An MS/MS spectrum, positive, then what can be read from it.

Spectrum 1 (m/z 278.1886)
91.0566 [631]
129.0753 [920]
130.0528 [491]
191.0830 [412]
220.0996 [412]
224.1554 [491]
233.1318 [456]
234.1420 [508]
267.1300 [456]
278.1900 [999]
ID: Losses from the precursor: 3 H2O to 224.1554. No confident formula. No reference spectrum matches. Elutes at 1.3 min.

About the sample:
Organism: Homo sapiens
Instrument: maXis
Preparation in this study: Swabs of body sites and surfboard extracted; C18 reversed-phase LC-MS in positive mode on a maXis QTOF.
Material: skin swab: Naval
Method: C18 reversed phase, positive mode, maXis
Data set: Surferbiome Ireland
MassIVE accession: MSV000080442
